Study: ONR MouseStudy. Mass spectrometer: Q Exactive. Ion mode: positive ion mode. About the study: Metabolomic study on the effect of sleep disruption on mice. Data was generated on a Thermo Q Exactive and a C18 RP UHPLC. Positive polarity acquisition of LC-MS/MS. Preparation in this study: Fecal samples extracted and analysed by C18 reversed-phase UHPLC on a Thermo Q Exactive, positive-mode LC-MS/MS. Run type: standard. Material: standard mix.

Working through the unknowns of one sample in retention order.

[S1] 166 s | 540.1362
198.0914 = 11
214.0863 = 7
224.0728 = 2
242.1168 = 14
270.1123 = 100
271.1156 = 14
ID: Tentative formulas, best first: C18H31NNaO14S+ 0.38.

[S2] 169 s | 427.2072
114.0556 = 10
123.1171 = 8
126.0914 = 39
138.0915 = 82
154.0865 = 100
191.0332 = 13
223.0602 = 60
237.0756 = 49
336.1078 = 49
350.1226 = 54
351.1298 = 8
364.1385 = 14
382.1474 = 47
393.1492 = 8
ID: Low-mass fragments fit 123.1171 C9H15+, 114.0556 C5H8NO2+. Tentative formulas, best first: C20H31N2O8+ 0.11.

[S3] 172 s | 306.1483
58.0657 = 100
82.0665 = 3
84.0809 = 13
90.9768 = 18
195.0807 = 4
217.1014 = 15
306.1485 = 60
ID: Best ion formula, uncertain: C20H20NO2+. Confidence 0.57.
Peaks:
  306.1485 C20H20NO2+ (precursor)
  217.1014 C17H13+
  195.0807 C14H11O+
  84.0809 C5H10N+
  58.0657 C3H8N+

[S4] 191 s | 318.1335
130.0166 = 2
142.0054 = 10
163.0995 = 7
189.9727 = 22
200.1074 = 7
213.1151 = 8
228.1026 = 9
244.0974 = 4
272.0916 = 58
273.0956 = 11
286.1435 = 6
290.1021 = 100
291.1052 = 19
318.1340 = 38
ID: C17H20NO5+; most likely C17H19NO5 as [M+H]+. No structure assigned. This scan alone may not settle the call. Confidence 0.79.
Peaks:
  318.1340 C17H20NO5+ (precursor)
  290.1021 C15H16NO5+
  272.0916 C15H14NO4+
  228.1026 C14H14NO2+
  200.1074 C13H14NO+

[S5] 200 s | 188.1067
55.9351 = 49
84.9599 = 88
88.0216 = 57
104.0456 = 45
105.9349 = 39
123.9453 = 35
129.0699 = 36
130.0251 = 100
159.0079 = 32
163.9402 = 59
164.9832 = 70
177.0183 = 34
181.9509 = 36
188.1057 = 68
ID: Best ion formula, uncertain: C12H14NO+. May be an in-source fragment. Much of the strong signal is not assigned to this ion.

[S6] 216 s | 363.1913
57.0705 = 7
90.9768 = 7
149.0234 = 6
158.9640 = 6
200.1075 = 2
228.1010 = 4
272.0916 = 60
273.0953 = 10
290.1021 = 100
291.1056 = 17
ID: Low-mass fragments fit 57.0705 C4H9+. Tentative formulas, best first: C19H27N2O5+ 0.11.

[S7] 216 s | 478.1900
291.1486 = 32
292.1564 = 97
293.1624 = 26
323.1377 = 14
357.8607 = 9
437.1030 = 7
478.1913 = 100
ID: Tentative formulas, best first: C20H32NO12+ 0.17.

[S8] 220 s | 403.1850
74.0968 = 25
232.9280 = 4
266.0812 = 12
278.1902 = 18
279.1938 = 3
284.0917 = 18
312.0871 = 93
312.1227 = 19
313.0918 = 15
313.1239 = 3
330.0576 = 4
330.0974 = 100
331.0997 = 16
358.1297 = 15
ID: Mass differences fit C3H9NO2 to 312.1227. Low-mass fragments fit 74.0968 C4H12N+.

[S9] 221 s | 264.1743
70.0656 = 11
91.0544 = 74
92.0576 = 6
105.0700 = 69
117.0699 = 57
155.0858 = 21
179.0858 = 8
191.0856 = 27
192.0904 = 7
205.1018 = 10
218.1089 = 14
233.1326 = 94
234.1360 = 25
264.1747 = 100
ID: [M+H]+ of C19H21N, probably Nortriptyline, CNCCC=C1c2ccccc2CCc2ccccc21. Likely class: Dibenzocycloheptenes. Confidence 0.74.
Ranked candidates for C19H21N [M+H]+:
  74% Nortriptyline, CNCCC=C1c2ccccc2CCc2ccccc21
  26% other
Peaks:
  264.1747 C19H22N+ (precursor)
  233.1326 C18H17+
  218.1089 C17H14+•
  205.1018 C16H13+ from *C=C1c2ccccc2CCc2ccccc21
  191.0856 C15H11+
  179.0858 C14H11+
  155.0858 C12H11+
  117.0699 C9H9+
  105.0700 C8H9+
  91.0544 C7H7+ benzyl/tropylium
  70.0656 C4H8N+

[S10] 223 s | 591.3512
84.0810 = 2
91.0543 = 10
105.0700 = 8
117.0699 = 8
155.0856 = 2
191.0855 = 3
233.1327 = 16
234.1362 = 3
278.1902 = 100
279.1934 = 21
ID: Low-mass fragments fit 117.0699 C9H9+, 105.0700 C8H9+, 91.0543 C7H7+.

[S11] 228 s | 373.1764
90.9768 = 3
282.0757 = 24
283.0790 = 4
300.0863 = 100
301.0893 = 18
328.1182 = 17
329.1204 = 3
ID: Mass differences fit C2H7N to 328.1182. Tentative formulas, best first: C20H25N2O5+ 0.20.

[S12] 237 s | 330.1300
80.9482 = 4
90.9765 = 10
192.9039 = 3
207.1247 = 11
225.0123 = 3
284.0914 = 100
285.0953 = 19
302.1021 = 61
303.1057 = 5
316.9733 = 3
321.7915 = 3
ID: Tentative formulas, best first: C11H25NO8P+ 0.09.

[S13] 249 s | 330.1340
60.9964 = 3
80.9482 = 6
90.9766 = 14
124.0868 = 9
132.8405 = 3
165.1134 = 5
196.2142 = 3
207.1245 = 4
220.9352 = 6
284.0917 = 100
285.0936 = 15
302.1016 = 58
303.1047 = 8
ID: C18H20NO5+; most likely C18H19NO5 as [M+H]+. No structure assigned. This scan alone may not settle the call. Confidence 0.88.
Peaks:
  302.1016 C16H16NO5+
  284.0917 C16H14NO4+

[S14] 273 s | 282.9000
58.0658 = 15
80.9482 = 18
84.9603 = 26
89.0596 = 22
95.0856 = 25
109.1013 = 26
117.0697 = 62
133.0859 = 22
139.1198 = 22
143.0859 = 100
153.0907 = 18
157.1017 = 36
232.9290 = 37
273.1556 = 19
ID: Low-mass fragments fit 58.0658 C3H8N+.

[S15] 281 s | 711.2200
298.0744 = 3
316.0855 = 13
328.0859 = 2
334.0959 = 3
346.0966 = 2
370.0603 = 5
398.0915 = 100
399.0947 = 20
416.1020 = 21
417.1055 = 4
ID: Tentative formulas, best first: C26H39N4O19+ 0.12.

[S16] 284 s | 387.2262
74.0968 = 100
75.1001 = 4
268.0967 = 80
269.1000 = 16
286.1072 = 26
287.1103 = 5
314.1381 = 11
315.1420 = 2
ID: C22H31N2O4+; most likely C22H30N2O4 as [M+H]+. No structure assigned. Confidence 0.90.
Peaks:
  314.1381 C18H20NO4+
  286.1072 C16H16NO4+
  74.0968 C4H12N+

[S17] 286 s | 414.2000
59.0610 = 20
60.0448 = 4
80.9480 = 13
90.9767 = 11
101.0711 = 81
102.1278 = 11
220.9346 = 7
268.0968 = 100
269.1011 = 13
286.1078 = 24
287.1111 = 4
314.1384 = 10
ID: Low-mass fragments fit 102.1278 C6H16N+, 101.0711 C4H9N2O+, 59.0610 C2H7N2+.

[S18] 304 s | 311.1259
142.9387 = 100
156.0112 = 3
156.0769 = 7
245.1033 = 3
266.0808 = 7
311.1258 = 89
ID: Best ion formula, uncertain: C19H19O4+. This spectrum alone may not be enough to confirm it. Much of the strong signal is not assigned to this ion.

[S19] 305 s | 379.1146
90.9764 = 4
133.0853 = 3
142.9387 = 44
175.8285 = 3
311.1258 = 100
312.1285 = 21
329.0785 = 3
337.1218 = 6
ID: Tentative formulas, best first: C17H24KO7+ 0.08.

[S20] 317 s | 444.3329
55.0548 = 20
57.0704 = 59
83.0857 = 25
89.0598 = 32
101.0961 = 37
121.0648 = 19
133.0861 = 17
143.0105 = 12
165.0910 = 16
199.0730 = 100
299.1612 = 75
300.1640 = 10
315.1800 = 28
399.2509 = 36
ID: Ion formula C24H46NO6+; adduct and structure open. Likely class: Benzene and substituted derivatives. Confidence 1.00.
Peaks:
  315.1800 C16H27O6+
  165.0910 C10H13O2+
  121.0648 C8H9O+
  101.0961 C6H13O+
  83.0857 C6H11+
  57.0704 C4H9+
  55.0548 C4H7+

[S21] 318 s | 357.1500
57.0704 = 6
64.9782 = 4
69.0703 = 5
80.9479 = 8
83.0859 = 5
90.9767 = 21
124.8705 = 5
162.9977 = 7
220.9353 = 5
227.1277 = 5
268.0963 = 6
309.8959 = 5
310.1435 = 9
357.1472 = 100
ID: Low-mass fragments fit 83.0859 C6H11+, 69.0703 C5H9+, 57.0704 C4H9+.

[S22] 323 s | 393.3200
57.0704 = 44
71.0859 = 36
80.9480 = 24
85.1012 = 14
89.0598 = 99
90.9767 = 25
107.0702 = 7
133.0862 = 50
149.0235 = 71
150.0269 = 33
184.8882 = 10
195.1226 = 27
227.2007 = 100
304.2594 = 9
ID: C21H45O6+; most likely C21H44O6 as [M+H]+. No structure assigned. Likely class: Organooxygen compounds. Confidence 0.86.
Ranked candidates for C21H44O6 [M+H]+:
  44% 2-[2-[2-[2-(2-undecoxyethoxy)ethoxy]ethoxy]ethoxy]ethanol, CCCCCCCCCCCOCCOCCOCCOCCOCCO
  6% CCCCCCCC(C)CCOCCOCCOCCOCCOCCO
  6% CCCCCCC(C)CCCOCCOCCOCCOCCOCCO
  3% CCCCCC(C)CCCCOCCOCCOCCOCCOCCO
  3% CCCCC(C)CCCCCOCCOCCOCCOCCOCCO
  38% other
Peaks:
  195.1226 C8H19O5+
  107.0702 C4H11O3+
  85.1012 C6H13+
  71.0859 C5H11+
  57.0704 C4H9+

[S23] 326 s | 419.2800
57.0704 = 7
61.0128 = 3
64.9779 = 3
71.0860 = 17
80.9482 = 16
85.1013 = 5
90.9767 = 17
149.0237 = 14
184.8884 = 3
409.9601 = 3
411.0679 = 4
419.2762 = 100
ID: Low-mass fragments fit 85.1013 C6H13+, 71.0860 C5H11+, 57.0704 C4H9+.

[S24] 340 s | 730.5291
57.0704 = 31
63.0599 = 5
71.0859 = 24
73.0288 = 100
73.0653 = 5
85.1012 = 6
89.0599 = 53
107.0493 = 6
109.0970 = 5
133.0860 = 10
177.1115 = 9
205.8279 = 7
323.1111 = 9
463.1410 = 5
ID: Low-mass fragments fit 89.0599 C4H9O2+, 85.1012 C6H13+, 73.0653 C4H9O+, 73.0288 C3H5O2+, 71.0859 C5H11+, 57.0704 C4H9+. Often a marker: 89.0599 (polyethylene glycol unit); isomers are possible. Tentative formulas, best first: C40H76NO8S+ 0.28; C43H72NO8+ 0.12.

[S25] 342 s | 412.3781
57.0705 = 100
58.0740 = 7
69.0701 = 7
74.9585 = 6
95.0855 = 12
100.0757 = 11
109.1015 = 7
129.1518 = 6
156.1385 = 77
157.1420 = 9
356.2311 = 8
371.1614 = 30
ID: C25H50NO3+; most likely C25H49NO3 as [M+H]+. No structure assigned. Confidence 0.71.
Ranked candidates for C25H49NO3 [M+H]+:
  14% Tricosanoylglycine, CCCCCCCCCCCCCCCCCCCCCCC(=O)NCC(=O)O
  6% 5-(hexadecanoylamino)-7-methyloctanoic acid, CCCCCCCCCCCCCCCC(=O)NC(CCCC(=O)O)CC(C)C
  80% other
Peaks:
  156.1385 C9H18NO+
  109.1015 C8H13+
  100.0757 C5H10NO+
  95.0855 C7H11+
  69.0701 C5H9+
  57.0705 C4H9+

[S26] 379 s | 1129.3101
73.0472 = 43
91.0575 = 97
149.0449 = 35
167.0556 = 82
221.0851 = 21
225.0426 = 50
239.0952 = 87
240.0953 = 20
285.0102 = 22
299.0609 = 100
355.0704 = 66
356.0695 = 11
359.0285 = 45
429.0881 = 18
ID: Reads as siloxane background ion. Confidence 0.95.

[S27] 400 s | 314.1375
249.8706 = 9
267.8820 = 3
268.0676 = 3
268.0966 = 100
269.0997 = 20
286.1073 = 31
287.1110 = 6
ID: [M+H]+ of C18H19NO4, probably Coumarin 314, CCOC(=O)c1cc2cc3c4c(c2oc1=O)CCCN4CCC3. Likely class: Coumarins and derivatives. Confidence 0.86.
Ranked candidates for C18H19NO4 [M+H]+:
  86% Coumarin 314, CCOC(=O)c1cc2cc3c4c(c2oc1=O)CCCN4CCC3
  14% other
Peaks:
  286.1073 C16H16NO4+
  268.0966 C16H14NO3+

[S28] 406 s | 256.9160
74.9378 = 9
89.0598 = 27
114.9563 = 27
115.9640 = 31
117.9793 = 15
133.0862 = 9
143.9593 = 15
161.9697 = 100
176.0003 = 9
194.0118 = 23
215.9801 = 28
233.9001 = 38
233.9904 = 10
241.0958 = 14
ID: Reads as inorganic or metal-containing ion. Confidence 0.80.

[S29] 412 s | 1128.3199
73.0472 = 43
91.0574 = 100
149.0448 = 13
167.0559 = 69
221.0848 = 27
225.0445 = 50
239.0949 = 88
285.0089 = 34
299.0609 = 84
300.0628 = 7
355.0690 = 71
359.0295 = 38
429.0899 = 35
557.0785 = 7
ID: Reads as siloxane background ion. Confidence 0.95.
